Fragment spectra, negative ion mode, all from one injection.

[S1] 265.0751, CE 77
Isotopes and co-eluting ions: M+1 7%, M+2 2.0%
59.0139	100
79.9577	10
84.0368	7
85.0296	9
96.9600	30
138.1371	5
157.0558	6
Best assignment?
Ion formula probably C10H17O6S-. This scan alone may not settle the call. It comes off at 0.0 min.
Peak formulas, by exact mass: 96.9600: HO4S- | 85.0296: C4H5O2- | 59.0139: C2H3O2-

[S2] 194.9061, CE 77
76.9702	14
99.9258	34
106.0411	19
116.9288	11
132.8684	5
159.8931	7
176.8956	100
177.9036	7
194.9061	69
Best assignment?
Likely inorganic or metal-containing ion. It comes off at 0.0 min.

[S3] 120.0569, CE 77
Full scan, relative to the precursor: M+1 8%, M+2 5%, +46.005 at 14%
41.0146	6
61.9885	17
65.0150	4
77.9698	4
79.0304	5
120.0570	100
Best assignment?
Ion formula C6H6N3-; adduct and structure open. It comes off at 0.1 min.

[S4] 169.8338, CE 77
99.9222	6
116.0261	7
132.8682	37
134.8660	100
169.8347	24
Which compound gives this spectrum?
Likely inorganic or metal-containing ion. It comes off at 0.1 min.

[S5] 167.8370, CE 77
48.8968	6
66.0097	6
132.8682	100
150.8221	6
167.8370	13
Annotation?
Likely inorganic or metal-containing ion. It comes off at 0.1 min.

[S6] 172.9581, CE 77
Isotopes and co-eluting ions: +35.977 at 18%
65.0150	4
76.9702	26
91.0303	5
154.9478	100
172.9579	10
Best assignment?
Ion formula C2H5O5S2-; adduct and structure open. This scan alone may not settle the call. It comes off at 0.1 min.
Peak formulas, by exact mass: 172.9579: precursor | 154.9478: C2H3O4S2- loss of H2O | 76.9702: CHO2S- loss of CH4O3S

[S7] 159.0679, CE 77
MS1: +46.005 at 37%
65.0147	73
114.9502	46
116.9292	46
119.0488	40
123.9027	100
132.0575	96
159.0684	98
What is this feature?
Likely formula C8H8N4 ([M-H]-, ion C8H7N4-). This scan alone may not settle the call. It comes off at 0.1 min.
Peak formulas, by exact mass: 159.0684: precursor | 132.0575: C7H6N3- loss of HCN | 119.0488: C6H5N3-• | 65.0147: C3HN2- loss of C5H6N2

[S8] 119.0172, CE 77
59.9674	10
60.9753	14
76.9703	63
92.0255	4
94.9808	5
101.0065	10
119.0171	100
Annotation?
Mass differences fit C3H6 to 76.9703. The spectrum may be mixed. It comes off at 0.1 min.

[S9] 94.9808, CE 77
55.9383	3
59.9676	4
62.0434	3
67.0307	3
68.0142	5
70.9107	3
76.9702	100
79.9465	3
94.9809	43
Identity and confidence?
Ion formula CH3O3S-; adduct and structure open. This scan alone may not settle the call. The spectrum may be mixed. It comes off at 0.1 min.
Peak formulas, by exact mass: 94.9809: precursor | 76.9702: CHO2S- loss of H2O
Chance of each structure for CH4O3S [M-H]-: Methanesulfonic acid, CS(=O)(=O)O (22%) | C=S(=O)(O)O (5%) | hydroxymethanesulfinic acid, O=S(O)CO (3%) | other (70%)

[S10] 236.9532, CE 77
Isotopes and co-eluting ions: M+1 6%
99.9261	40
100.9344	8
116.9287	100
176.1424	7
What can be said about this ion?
Likely inorganic or metal-containing ion. This scan alone may not settle the call. It comes off at 0.1 min.

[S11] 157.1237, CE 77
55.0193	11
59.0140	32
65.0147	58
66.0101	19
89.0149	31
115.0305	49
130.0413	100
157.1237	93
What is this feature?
Likely formula C9H18O2 ([M-H]-, ion C9H17O2-). Some main peaks are unassigned, so the spectrum may be mixed. The spectrum may be mixed. It comes off at 0.1 min.

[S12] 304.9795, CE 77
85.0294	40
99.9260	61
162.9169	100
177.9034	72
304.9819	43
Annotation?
Likely inorganic or metal-containing ion. It comes off at 0.1 min.

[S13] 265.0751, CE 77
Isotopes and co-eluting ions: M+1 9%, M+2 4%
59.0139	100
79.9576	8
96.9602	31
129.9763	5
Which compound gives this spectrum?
Ion formula probably C10H17O6S-. This scan alone may not settle the call. It comes off at 0.1 min.
Peak formulas, by exact mass: 96.9602: HO4S- | 59.0139: C2H3O2-

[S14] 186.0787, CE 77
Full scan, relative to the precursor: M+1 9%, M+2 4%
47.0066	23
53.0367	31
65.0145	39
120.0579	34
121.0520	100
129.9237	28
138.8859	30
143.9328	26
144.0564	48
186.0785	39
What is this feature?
Likely formula C9H9N5 ([M-H]-, ion C9H8N5-). It comes off at 0.1 min.
Peak formulas, by exact mass: 186.0785: precursor | 144.0564: C8H6N3- loss of CH2N2 | 121.0520: C5H5N4- loss of C4H3N | 65.0145: C3HN2-
Chance of each structure for C9H9N5 [M-H]-: 6-pyrazol-1-ylpyridine-3-carboximidamide, N=C(N)c1ccc(-n2cccn2)nc1 (12%) | other (88%)

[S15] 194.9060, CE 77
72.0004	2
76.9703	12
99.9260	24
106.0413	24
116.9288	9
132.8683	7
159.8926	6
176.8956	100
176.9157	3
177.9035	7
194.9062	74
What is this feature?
Likely inorganic or metal-containing ion. It comes off at 0.1 min.

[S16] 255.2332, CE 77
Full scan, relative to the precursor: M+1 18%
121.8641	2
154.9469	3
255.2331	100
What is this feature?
Ion formula C16H31O2-; adduct and structure open. This scan alone may not settle the call. It comes off at 0.1 min.

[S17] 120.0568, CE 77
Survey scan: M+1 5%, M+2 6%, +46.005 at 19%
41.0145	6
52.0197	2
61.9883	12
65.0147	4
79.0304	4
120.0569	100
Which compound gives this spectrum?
Ion formula C6H6N3-; adduct and structure open. It comes off at 0.1 min.
Peak formulas, by exact mass: 120.0569: precursor | 79.0304: C4H3N2- loss of C2H3N | 65.0147: C3HN2- loss of C3H5N | 52.0197: C3H2N- loss of C3H4N2

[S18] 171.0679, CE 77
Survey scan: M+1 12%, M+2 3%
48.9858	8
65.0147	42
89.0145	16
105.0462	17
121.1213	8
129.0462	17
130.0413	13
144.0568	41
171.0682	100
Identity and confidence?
Ion formula C9H7N4-; adduct and structure open. This scan alone may not settle the call. It comes off at 0.1 min.
Peak formulas, by exact mass: 171.0682: precursor | 144.0568: C8H6N3- loss of HCN | 130.0413: C7H4N3- loss of C2H3N | 129.0462: C8H5N2- loss of CH2N2 | 105.0462: C6H5N2- loss of C3H2N2 | 65.0147: C3HN2-

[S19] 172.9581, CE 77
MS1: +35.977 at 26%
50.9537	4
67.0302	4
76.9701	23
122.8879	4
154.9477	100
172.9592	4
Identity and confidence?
Ion formula C2H5O5S2-; adduct and structure open. This scan alone may not settle the call. It comes off at 0.1 min.
Peak formulas, by exact mass: 172.9592: precursor | 154.9477: C2H3O4S2- loss of H2O | 76.9701: CHO2S- loss of CH4O3S

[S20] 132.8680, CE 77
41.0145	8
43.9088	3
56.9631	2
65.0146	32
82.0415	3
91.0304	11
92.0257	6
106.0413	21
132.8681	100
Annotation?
No confident match or formula. The spectrum may be mixed. It comes off at 0.1 min.

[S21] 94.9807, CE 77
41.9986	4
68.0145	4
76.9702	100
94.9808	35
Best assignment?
Ion formula CH3O3S-; adduct and structure open. This scan alone may not settle the call. It comes off at 0.1 min.
Peak formulas, by exact mass: 94.9808: precursor | 76.9702: CHO2S- loss of H2O
Chance of each structure for CH4O3S [M-H]-: Methanesulfonic acid, CS(=O)(=O)O (26%) | C=S(=O)(O)O (4%) | hydroxymethanesulfinic acid, O=S(O)CO (3%) | other (67%)

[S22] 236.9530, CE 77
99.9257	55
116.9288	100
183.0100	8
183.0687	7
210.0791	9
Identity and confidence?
Likely inorganic or metal-containing ion. It comes off at 0.1 min.

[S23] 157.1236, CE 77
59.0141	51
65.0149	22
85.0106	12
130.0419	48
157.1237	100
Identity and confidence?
Likely formula C9H18O2 ([M-H]-, ion C9H17O2-). The spectrum may be mixed. It comes off at 0.1 min.

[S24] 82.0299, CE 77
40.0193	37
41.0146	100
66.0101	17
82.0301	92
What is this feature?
Ion formula probably C4H4NO-. This scan alone may not settle the call. The spectrum may be mixed. It comes off at 0.1 min.

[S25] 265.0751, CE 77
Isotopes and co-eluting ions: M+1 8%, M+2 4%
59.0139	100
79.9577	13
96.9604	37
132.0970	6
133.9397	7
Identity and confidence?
Ion formula probably C10H17O6S-. This scan alone may not settle the call. It comes off at 0.2 min.
Peak formulas, by exact mass: 96.9604: HO4S- | 59.0139: C2H3O2-

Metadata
Acquired on: Thermo Orbitrap Exploris 240
Run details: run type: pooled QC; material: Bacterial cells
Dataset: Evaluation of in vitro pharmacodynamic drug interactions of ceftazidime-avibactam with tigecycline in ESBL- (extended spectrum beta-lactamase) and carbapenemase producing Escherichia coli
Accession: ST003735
